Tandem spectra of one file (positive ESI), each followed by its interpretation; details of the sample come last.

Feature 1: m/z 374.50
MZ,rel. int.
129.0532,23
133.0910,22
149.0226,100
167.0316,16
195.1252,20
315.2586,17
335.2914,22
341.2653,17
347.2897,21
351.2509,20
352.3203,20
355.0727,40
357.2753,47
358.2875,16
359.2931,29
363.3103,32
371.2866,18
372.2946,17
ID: Likely siloxane background ion. This scan alone may not settle the call. Observed at 21.2 min.

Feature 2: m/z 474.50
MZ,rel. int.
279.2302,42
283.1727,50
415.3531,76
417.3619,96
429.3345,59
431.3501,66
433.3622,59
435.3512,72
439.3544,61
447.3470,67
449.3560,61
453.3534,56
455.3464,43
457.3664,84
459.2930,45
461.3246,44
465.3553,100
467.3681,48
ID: Likely siloxane background ion. This scan alone may not settle the call. Observed at 21.2 min.

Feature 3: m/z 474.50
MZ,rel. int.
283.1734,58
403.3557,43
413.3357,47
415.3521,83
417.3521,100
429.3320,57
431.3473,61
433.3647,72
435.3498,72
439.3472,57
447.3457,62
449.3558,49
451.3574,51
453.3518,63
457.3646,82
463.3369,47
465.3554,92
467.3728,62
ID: Likely siloxane background ion. This scan alone may not settle the call. Observed at 21.2 min.

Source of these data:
Organism: Homo sapiens
Instrument: TripleTOF 5600+
Study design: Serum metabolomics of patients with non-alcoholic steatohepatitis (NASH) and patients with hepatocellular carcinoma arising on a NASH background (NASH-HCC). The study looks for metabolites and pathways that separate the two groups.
Clinical group: NASH with hepatocellular carcinoma
Method: SWATH positive mode
Material: serum
Dataset: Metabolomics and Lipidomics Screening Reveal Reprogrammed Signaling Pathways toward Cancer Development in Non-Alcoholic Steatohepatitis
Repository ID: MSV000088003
